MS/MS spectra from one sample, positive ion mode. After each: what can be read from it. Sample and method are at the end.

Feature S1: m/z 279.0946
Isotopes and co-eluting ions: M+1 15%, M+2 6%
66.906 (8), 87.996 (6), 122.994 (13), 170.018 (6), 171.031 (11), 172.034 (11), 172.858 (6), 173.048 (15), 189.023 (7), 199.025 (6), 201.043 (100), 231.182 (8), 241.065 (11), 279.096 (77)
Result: Best ion formula, uncertain: C18H16OP+. Some main peaks are unassigned, so the spectrum may be mixed. It comes off at 685 s. CE 15.

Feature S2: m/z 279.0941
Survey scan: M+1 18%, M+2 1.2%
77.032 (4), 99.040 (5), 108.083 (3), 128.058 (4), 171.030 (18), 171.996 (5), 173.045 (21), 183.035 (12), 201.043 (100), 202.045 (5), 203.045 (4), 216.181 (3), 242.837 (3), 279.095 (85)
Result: Ion formula C18H16OP+; adduct and structure open. A better scan would help confirm this. Some main peaks are unassigned, so the spectrum may be mixed. It comes off at 688 s. CE 15.

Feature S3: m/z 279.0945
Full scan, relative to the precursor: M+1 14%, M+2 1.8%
150.057 (6), 171.029 (13), 173.049 (17), 179.030 (6), 183.030 (5), 190.869 (5), 193.085 (5), 201.039 (40), 201.044 (100, C12H10OP+ loss of C6H6), 202.047 (10), 203.074 (6), 244.992 (5), 267.129 (7), 279.092 (75, precursor)
Result: Tentatively Triphenylphosphine oxide, O=P(c1ccccc1)(c1ccccc1)c1ccccc1 (C18H15OP, [M+H]+). Likely class: Benzene and substituted derivatives. Estimated probability 0.62. It comes off at 673 s. CE 15.
Structure candidates for C18H15OP [M+H]+, most likely first: Triphenylphosphine oxide, O=P(c1ccccc1)(c1ccccc1)c1ccccc1 (62%); none of these (38%)

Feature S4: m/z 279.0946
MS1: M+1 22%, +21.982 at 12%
94.998 (4), 98.877 (4), 115.048 (5), 164.197 (5), 172.857 (10), 199.004 (9), 201.038 (22), 201.044 (89, C12H10OP+ loss of C6H6), 202.048 (7), 202.199 (5), 219.089 (6), 222.228 (6), 260.123 (5), 279.095 (100, precursor)
Result: Tentatively Triphenylphosphine oxide, O=P(c1ccccc1)(c1ccccc1)c1ccccc1 (C18H15OP, [M+H]+). Likely class: Benzene and substituted derivatives. Estimated probability 0.62. It comes off at 684 s. CE 15.
Structure candidates for C18H15OP [M+H]+, most likely first: Triphenylphosphine oxide, O=P(c1ccccc1)(c1ccccc1)c1ccccc1 (62%); none of these (38%)

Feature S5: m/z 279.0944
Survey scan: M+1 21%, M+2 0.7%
77.030 (7), 125.941 (8), 129.065 (7), 154.074 (7), 171.031 (6), 173.047 (16), 175.051 (7), 199.039 (5), 201.043 (100, C12H10OP+ loss of C6H6), 202.043 (15), 213.887 (5), 215.232 (6), 251.073 (5), 279.092 (73, precursor)
Result: Tentatively Triphenylphosphine oxide, O=P(c1ccccc1)(c1ccccc1)c1ccccc1 (C18H15OP, [M+H]+). Likely class: Benzene and substituted derivatives. A better scan would help confirm this. Estimated probability 0.57. It comes off at 677 s. CE 15.
Structure candidates for C18H15OP [M+H]+, most likely first: Triphenylphosphine oxide, O=P(c1ccccc1)(c1ccccc1)c1ccccc1 (57%); none of these (43%)

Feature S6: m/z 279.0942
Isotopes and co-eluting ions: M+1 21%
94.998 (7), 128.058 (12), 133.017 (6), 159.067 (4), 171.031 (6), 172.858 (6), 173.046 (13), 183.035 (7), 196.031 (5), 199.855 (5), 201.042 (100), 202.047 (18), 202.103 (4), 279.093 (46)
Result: Ion formula C18H16OP+; adduct and structure open. A better scan would help confirm this. Some main peaks are unassigned, so the spectrum may be mixed. It comes off at 683 s. CE 15.

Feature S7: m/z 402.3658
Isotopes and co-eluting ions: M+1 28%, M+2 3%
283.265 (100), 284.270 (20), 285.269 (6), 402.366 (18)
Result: Candidate ion formulas, none certain: C22H48N3O3+ 0.22. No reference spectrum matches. It comes off at 676 s. CE 15.

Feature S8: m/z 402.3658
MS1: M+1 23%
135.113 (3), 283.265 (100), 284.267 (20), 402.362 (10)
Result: Candidate ion formulas, none certain: C22H48N3O3+ 0.23. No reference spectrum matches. It comes off at 677 s. CE 15.

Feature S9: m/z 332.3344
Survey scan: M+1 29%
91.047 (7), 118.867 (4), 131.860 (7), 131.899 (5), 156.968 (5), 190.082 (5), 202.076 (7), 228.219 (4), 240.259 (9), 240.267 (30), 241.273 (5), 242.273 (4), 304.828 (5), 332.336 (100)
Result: Ion formula C23H42N+; adduct and structure open. A better scan would help confirm this. It comes off at 674 s. CE 15.

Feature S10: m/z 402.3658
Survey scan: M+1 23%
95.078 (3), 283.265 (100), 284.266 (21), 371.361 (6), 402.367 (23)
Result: Candidate ion formulas, none certain: C22H48N3O3+ 0.13. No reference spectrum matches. It comes off at 677 s. CE 15.

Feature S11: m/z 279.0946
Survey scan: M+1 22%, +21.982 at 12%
134.092 (7), 151.078 (6), 154.076 (7), 156.884 (3), 171.034 (9), 172.862 (6), 173.049 (9), 182.927 (7), 183.030 (9), 189.077 (4), 200.859 (4), 201.044 (100, C12H10OP+ loss of C6H6), 208.155 (3), 279.094 (70, precursor)
Result: Tentatively Triphenylphosphine oxide, O=P(c1ccccc1)(c1ccccc1)c1ccccc1 (C18H15OP, [M+H]+). Likely class: Benzene and substituted derivatives. A better scan would help confirm this. Estimated probability 0.58. It comes off at 684 s. CE 15.
Structure candidates for C18H15OP [M+H]+, most likely first: Triphenylphosphine oxide, O=P(c1ccccc1)(c1ccccc1)c1ccccc1 (58%); none of these (42%)

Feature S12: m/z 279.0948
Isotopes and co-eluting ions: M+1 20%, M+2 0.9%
131.043 (7), 156.883 (6), 172.856 (6), 173.048 (16), 174.052 (6), 177.862 (7), 181.066 (7), 201.044 (100, C12H10OP+ loss of C6H6), 201.255 (6), 202.048 (11), 222.000 (6), 223.111 (6), 234.242 (6), 279.092 (62, precursor)
Result: Tentatively Triphenylphosphine oxide, O=P(c1ccccc1)(c1ccccc1)c1ccccc1 (C18H15OP, [M+H]+). Likely class: Benzene and substituted derivatives. Estimated probability 0.62. It comes off at 687 s. CE 15.
Structure candidates for C18H15OP [M+H]+, most likely first: Triphenylphosphine oxide, O=P(c1ccccc1)(c1ccccc1)c1ccccc1 (62%); none of these (38%)

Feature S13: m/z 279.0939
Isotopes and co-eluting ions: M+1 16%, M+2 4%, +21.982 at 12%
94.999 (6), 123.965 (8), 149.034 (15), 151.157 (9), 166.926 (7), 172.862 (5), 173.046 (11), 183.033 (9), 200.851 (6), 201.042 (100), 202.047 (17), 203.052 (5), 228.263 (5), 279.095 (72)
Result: Best ion formula, uncertain: C18H16OP+. Some main peaks are unassigned, so the spectrum may be mixed. It comes off at 679 s. CE 15.

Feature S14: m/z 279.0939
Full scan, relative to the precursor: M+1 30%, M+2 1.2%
70.933 (6), 122.994 (4), 172.859 (6), 173.046 (28), 173.051 (7), 181.018 (9), 183.031 (8), 193.011 (4), 201.044 (100, C12H10OP+ loss of C6H6), 202.045 (18), 202.049 (18), 242.284 (6), 254.040 (4), 279.091 (46, precursor)
Result: Tentatively Triphenylphosphine oxide, O=P(c1ccccc1)(c1ccccc1)c1ccccc1 (C18H15OP, [M+H]+). Likely class: Benzene and substituted derivatives. Estimated probability 0.62. It comes off at 680 s. CE 15.
Structure candidates for C18H15OP [M+H]+, most likely first: Triphenylphosphine oxide, O=P(c1ccccc1)(c1ccccc1)c1ccccc1 (62%); none of these (38%)

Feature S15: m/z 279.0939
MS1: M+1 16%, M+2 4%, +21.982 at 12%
128.057 (3), 141.063 (4), 153.064 (6), 161.091 (4), 171.033 (5), 172.857 (4), 173.048 (5), 183.033 (7), 201.044 (100, C12H10OP+ loss of C6H6), 202.048 (12), 203.046 (4), 213.888 (5), 220.176 (3), 279.094 (65, precursor)
Result: Tentatively Triphenylphosphine oxide, O=P(c1ccccc1)(c1ccccc1)c1ccccc1 (C18H15OP, [M+H]+). Likely class: Benzene and substituted derivatives. A better scan would help confirm this. Estimated probability 0.58. It comes off at 679 s. CE 15.
Structure candidates for C18H15OP [M+H]+, most likely first: Triphenylphosphine oxide, O=P(c1ccccc1)(c1ccccc1)c1ccccc1 (58%); none of these (42%)

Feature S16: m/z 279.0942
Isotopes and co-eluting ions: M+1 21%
107.946 (5), 146.896 (5), 165.072 (5), 171.031 (9), 172.035 (9), 173.048 (13), 196.821 (5), 201.043 (100, C12H10OP+ loss of C6H6), 202.045 (6), 233.058 (5), 237.093 (10), 238.145 (5), 242.247 (5), 279.095 (99, precursor)
Result: Tentatively Triphenylphosphine oxide, O=P(c1ccccc1)(c1ccccc1)c1ccccc1 (C18H15OP, [M+H]+). Likely class: Benzene and substituted derivatives. Estimated probability 0.62. It comes off at 681 s. CE 15.
Structure candidates for C18H15OP [M+H]+, most likely first: Triphenylphosphine oxide, O=P(c1ccccc1)(c1ccccc1)c1ccccc1 (62%); none of these (38%)

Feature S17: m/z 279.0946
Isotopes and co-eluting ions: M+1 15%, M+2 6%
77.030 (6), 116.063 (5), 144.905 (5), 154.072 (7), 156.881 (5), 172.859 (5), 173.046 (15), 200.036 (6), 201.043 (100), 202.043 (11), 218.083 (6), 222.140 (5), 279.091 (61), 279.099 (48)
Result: Tentatively Triphenylphosphine oxide, O=P(c1ccccc1)(c1ccccc1)c1ccccc1 (C18H15OP, [M+H]+). It comes off at 685 s. CE 15.

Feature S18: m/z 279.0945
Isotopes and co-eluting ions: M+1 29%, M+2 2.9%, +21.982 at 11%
154.071 (10), 171.029 (4), 172.858 (3), 179.174 (3), 193.049 (4), 201.044 (100, C12H10OP+ loss of C6H6), 202.045 (10), 210.123 (5), 225.072 (5), 239.264 (3), 249.097 (4), 253.880 (4), 279.095 (77, precursor)
Result: Tentatively Triphenylphosphine oxide, O=P(c1ccccc1)(c1ccccc1)c1ccccc1 (C18H15OP, [M+H]+). Likely class: Benzene and substituted derivatives. A better scan would help confirm this. Estimated probability 0.58. It comes off at 689 s. CE 15.
Structure candidates for C18H15OP [M+H]+, most likely first: Triphenylphosphine oxide, O=P(c1ccccc1)(c1ccccc1)c1ccccc1 (58%); none of these (42%)

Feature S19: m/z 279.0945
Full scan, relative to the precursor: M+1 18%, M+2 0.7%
131.945 (4), 158.084 (4), 171.032 (11), 173.043 (3), 173.048 (18), 187.145 (3), 201.044 (100, C12H10OP+ loss of C6H6), 205.063 (5), 208.111 (4), 213.029 (6), 213.886 (6), 264.165 (5), 279.094 (69, precursor)
Result: Tentatively Triphenylphosphine oxide, O=P(c1ccccc1)(c1ccccc1)c1ccccc1 (C18H15OP, [M+H]+). Likely class: Benzene and substituted derivatives. A better scan would help confirm this. Estimated probability 0.58. It comes off at 676 s. CE 15.
Structure candidates for C18H15OP [M+H]+, most likely first: Triphenylphosphine oxide, O=P(c1ccccc1)(c1ccccc1)c1ccccc1 (58%); none of these (42%)

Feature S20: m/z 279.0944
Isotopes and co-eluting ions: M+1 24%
91.908 (5), 147.105 (4), 154.072 (7), 171.034 (11), 172.861 (8), 173.048 (6), 183.033 (8), 192.956 (5), 201.043 (100, C12H10OP+ loss of C6H6), 202.049 (6), 203.049 (6), 203.054 (6), 223.785 (5), 279.096 (51)
Result: Tentatively Triphenylphosphine oxide, O=P(c1ccccc1)(c1ccccc1)c1ccccc1 (C18H15OP, [M+H]+). Likely class: Benzene and substituted derivatives. Estimated probability 0.62. It comes off at 686 s. CE 15.
Structure candidates for C18H15OP [M+H]+, most likely first: Triphenylphosphine oxide, O=P(c1ccccc1)(c1ccccc1)c1ccccc1 (62%); none of these (38%)

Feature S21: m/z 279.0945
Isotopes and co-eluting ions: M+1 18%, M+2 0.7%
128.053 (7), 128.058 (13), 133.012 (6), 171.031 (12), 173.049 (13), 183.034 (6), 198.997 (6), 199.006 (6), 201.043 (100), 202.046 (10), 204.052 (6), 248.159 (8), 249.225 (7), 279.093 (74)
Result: Ion formula C18H16OP+; adduct and structure open. A better scan would help confirm this. Some main peaks are unassigned, so the spectrum may be mixed. It comes off at 676 s. CE 15.

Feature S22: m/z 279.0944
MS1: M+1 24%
94.998 (12), 128.050 (5), 139.973 (7), 142.955 (5), 147.032 (5), 155.076 (5), 156.864 (7), 173.046 (6), 197.079 (7), 201.044 (100, C12H10OP+ loss of C6H6), 202.047 (12), 233.119 (6), 242.163 (6), 279.094 (62, precursor)
Result: Tentatively Triphenylphosphine oxide, O=P(c1ccccc1)(c1ccccc1)c1ccccc1 (C18H15OP, [M+H]+). Likely class: Benzene and substituted derivatives. Estimated probability 0.62. It comes off at 686 s. CE 15.
Structure candidates for C18H15OP [M+H]+, most likely first: Triphenylphosphine oxide, O=P(c1ccccc1)(c1ccccc1)c1ccccc1 (62%); none of these (38%)

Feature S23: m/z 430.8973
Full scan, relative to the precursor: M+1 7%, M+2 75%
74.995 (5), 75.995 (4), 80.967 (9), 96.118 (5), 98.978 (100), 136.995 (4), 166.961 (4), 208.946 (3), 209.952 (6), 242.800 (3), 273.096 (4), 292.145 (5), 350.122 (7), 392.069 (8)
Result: Reads as inorganic or metal-containing ion. Estimated probability 0.80. It comes off at 674 s. CE 15.

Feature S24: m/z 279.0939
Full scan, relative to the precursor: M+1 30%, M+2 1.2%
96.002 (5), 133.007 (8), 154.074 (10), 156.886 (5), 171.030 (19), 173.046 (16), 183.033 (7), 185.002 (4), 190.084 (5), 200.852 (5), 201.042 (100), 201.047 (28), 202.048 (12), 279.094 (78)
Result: [M+H]+ of C18H15OP, probably Triphenylphosphine oxide, O=P(c1ccccc1)(c1ccccc1)c1ccccc1. Some main peaks are unassigned, so the spectrum may be mixed. It comes off at 681 s. CE 15.

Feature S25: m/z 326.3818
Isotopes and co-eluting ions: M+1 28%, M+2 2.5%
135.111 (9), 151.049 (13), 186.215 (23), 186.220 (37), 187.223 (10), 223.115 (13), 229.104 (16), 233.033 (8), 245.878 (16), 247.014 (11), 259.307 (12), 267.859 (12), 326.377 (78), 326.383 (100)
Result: No confident formula. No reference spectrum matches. It comes off at 686 s. CE 15.

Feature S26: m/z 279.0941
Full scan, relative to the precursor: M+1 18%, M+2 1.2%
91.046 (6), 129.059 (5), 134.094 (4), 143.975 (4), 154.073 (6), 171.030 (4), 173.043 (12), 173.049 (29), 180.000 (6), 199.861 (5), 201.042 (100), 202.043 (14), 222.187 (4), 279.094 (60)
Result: Ion formula C18H16OP+; adduct and structure open. A better scan would help confirm this. Some main peaks are unassigned, so the spectrum may be mixed. It comes off at 689 s. CE 15.

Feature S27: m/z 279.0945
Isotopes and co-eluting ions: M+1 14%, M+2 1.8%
118.992 (5), 123.075 (5), 153.065 (5), 154.073 (3), 156.885 (7), 171.031 (3), 178.018 (5), 183.031 (8), 200.854 (4), 201.043 (100, C12H10OP+ loss of C6H6), 202.046 (23), 213.885 (7), 243.816 (3), 279.094 (60, precursor)
Result: Tentatively Triphenylphosphine oxide, O=P(c1ccccc1)(c1ccccc1)c1ccccc1 (C18H15OP, [M+H]+). Likely class: Benzene and substituted derivatives. A better scan would help confirm this. Estimated probability 0.58. It comes off at 674 s. CE 15.
Structure candidates for C18H15OP [M+H]+, most likely first: Triphenylphosphine oxide, O=P(c1ccccc1)(c1ccccc1)c1ccccc1 (58%); none of these (42%)

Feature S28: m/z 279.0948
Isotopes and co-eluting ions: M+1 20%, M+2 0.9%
77.031 (6), 128.009 (7), 128.058 (6), 156.862 (7), 171.030 (7), 173.048 (23), 179.077 (6), 183.032 (6), 184.789 (5), 201.044 (99, C12H10OP+ loss of C6H6), 202.048 (11), 203.048 (10), 213.891 (5), 279.093 (100, precursor)
Result: Tentatively Triphenylphosphine oxide, O=P(c1ccccc1)(c1ccccc1)c1ccccc1 (C18H15OP, [M+H]+). Likely class: Benzene and substituted derivatives. A better scan would help confirm this. Estimated probability 0.58. It comes off at 687 s. CE 15.
Structure candidates for C18H15OP [M+H]+, most likely first: Triphenylphosphine oxide, O=P(c1ccccc1)(c1ccccc1)c1ccccc1 (58%); none of these (42%)

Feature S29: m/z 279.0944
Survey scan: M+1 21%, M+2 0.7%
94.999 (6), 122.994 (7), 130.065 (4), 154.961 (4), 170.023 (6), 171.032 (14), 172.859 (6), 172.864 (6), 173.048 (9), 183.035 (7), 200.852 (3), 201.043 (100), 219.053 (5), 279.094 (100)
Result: Ion formula C18H16OP+; adduct and structure open. A better scan would help confirm this. Some main peaks are unassigned, so the spectrum may be mixed. It comes off at 677 s. CE 15.

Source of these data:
Instrument: Waters SYNAPT G2-S
